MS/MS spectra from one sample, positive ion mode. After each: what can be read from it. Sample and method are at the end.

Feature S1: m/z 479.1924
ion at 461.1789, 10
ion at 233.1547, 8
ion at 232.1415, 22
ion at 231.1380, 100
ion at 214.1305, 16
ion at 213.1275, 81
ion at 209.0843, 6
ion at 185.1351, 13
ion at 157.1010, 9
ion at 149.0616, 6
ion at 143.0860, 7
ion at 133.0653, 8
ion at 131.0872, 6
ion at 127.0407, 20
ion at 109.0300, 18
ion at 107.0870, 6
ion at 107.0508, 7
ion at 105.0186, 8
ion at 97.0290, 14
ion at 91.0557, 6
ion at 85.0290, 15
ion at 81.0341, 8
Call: Fragments with one fitting formula: 157.1010 C12H13+, 97.0290 C5H5O2+, 85.0290 C4H5O2+. No confident formula. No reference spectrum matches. Retention time: 3.6 min.

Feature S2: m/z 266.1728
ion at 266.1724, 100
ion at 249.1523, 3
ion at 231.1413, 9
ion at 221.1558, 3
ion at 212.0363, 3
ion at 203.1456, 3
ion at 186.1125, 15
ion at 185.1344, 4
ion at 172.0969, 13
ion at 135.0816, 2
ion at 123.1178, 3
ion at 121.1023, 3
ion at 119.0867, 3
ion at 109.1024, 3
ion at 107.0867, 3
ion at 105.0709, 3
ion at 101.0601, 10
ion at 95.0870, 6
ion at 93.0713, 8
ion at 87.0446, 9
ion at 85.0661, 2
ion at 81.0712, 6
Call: [M+Na]+ of C13H25NO3; a weak lead is N-Undecanoylglycine, CCCCCCCCCCC(=O)NCC(=O)O or something close to it. Another ion of the same compound would help confirm this. Retention time: 3.8 min.

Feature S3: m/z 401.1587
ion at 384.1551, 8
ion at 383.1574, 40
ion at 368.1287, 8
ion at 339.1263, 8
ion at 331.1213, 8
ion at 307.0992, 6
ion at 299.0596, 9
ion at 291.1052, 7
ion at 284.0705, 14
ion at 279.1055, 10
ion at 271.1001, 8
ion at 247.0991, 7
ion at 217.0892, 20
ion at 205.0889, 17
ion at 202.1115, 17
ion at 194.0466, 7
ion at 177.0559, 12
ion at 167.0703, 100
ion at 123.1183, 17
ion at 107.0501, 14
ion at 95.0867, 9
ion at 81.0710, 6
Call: Best ion formula, uncertain: C22H25O7+. Retention time: 3.7 min.
Possible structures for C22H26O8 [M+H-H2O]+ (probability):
syringaresinol, COc1cc(C2OCC3C(c4cc(OC)c(O)c(OC)c4)OCC23)cc(OC)c1O, p=0.26
other, p=0.74

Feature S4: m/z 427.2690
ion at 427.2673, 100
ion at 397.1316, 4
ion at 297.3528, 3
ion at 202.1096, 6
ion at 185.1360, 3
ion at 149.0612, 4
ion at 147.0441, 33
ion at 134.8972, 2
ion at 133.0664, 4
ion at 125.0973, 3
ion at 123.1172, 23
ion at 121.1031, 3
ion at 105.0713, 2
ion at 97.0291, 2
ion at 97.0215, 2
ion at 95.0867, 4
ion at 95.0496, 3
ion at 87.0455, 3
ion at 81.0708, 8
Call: Fragments with one fitting formula: 123.1172 C9H15+, 97.0291 C5H5O2+, 95.0496 C6H7O+. No confident formula. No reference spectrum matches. Retention time: 3.6 min.

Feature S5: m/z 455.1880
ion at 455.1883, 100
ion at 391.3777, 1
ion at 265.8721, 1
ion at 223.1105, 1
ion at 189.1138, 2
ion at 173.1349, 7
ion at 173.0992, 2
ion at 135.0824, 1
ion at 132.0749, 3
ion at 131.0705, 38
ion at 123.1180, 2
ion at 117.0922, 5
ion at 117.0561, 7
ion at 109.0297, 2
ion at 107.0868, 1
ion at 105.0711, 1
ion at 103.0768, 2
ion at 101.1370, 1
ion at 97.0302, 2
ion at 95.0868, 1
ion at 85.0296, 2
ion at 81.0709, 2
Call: Tentatively 1,4,7,14,17,20-hexaoxacyclohexacosane-8,13,21,26-tetrone, O=C1CCCCC(=O)OCCOCCOC(=O)CCCCC(=O)OCCOCCO1 (C20H32O10, [M+Na]+). Another ion of the same compound would help confirm this. Retention time: 3.6 min.

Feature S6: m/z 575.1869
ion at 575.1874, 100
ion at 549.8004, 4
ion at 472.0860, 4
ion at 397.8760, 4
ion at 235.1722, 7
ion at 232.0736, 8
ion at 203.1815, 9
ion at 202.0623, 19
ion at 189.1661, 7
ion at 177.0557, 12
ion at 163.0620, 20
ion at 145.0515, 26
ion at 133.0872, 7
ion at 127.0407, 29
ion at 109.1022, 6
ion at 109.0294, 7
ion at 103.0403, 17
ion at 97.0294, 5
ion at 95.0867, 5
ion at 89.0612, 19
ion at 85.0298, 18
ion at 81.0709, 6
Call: Best ion formula, uncertain: C30H32NaO10+. Another ion of the same compound would help confirm this. Retention time: 3.7 min.

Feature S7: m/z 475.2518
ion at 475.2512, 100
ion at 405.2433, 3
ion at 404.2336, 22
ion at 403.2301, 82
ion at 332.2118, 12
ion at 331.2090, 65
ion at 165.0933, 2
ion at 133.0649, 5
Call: Assigned ions: 403.2301 C18H36NaO8+, 331.2090 C15H32NaO6+, 133.0649 C9H9O+. Best ion formula, uncertain: C21H40NaO10+. Retention time: 3.7 min.
Possible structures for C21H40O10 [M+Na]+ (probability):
CCCCCC(=O)OCCOCCOCCOCCOCCOCCOCCC(=O)O, p=0.10
C=CC(=O)OCCOCCOCCOCCOCCOCCOCCOCCOCC, p=0.04
other, p=0.86

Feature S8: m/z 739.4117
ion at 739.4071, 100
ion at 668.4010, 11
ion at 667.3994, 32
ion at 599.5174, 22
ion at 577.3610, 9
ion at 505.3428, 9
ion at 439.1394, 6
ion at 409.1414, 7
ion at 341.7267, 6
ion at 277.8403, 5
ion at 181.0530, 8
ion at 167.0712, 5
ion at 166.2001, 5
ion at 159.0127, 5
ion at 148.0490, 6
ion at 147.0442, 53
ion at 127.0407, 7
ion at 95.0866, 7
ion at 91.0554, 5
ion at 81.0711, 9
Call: Neutral losses: C6H10O5 to 577.3610. Fragments with one fitting formula: 167.0712 C9H11O3+. No confident formula. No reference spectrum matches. Retention time: 3.7 min.

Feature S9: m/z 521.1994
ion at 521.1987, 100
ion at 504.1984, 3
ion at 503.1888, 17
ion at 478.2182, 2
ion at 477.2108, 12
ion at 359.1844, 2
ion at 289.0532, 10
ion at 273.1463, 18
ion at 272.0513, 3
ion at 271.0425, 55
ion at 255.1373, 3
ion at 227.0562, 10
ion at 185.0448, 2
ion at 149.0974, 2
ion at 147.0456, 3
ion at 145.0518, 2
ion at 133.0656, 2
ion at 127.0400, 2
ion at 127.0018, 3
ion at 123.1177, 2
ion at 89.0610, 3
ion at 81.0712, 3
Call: Neutral losses: H2O to 503.1888, CO2 to 477.2108. Likely formula C24H34O11 ([M+Na]+, ion C24H34NaO11+). Retention time: 3.6 min.

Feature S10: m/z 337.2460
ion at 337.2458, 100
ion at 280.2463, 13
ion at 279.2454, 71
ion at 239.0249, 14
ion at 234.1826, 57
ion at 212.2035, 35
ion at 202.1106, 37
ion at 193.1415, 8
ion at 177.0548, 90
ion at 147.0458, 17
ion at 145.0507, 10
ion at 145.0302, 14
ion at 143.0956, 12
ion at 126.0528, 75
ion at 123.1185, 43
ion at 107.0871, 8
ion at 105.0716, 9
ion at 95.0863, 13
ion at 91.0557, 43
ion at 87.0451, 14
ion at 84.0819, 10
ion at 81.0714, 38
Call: The ion is C17H34N2NaO3+. Another ion of the same compound would help confirm this. Retention time: 3.7 min.

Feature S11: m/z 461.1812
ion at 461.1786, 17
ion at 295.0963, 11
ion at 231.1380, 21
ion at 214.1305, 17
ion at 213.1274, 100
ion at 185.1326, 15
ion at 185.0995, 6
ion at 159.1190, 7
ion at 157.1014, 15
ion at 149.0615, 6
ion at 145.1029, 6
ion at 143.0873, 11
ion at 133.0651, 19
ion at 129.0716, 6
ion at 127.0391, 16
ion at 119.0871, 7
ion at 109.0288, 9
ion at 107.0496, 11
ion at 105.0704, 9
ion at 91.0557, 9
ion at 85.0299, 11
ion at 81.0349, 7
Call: Best ion formula, uncertain: C24H29O9+. Retention time: 3.6 min.

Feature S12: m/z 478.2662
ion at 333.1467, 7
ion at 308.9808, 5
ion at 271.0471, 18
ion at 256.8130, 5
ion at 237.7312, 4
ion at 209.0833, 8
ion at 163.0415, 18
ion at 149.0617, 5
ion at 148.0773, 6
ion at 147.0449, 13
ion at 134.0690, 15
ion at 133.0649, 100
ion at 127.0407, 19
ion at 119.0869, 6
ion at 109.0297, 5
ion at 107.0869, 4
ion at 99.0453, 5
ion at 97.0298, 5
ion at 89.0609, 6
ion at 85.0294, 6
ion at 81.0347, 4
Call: Best ion formula, uncertain: C22H40NO10+. This scan alone may not settle the call. Retention time: 3.8 min.

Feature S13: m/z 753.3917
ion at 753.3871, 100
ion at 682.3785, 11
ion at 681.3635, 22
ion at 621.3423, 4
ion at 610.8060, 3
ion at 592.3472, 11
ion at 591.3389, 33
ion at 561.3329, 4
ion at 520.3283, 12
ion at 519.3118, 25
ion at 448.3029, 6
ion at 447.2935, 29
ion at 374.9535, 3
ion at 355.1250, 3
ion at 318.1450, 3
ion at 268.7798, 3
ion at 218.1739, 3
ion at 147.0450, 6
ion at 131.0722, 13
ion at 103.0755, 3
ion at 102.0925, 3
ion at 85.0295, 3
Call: Neutral losses: C6H10O5 to 591.3389. Fragments with one fitting formula: 103.0755 C5H11O2+. No confident formula. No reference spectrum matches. Retention time: 3.7 min.

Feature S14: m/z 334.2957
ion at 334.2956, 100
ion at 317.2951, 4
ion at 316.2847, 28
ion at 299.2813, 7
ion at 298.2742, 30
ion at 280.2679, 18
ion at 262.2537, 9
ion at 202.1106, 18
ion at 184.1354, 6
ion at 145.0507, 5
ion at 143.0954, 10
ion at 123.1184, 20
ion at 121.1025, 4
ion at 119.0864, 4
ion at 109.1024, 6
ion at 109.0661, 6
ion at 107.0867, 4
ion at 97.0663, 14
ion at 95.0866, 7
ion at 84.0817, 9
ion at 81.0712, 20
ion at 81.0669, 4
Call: Neutral losses: H2O to 316.2847, 2 H2O to 298.2742. Best ion formula, uncertain: C18H40NO4+. This scan alone may not settle the call. Retention time: 3.6 min.

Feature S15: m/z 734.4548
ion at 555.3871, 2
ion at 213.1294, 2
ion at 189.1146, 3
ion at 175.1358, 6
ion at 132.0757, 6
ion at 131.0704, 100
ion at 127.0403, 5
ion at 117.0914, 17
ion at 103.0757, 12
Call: Best ion formula, uncertain: C33H68NO16+. This scan alone may not settle the call. Retention time: 3.7 min.

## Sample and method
Source: Zea mays
MS platform: Q-Exactive
Study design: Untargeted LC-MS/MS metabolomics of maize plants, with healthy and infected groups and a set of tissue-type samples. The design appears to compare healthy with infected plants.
Health: infected
Method: Q-Exactive LC-MS/MS
Title: 3D-Maize I
MassIVE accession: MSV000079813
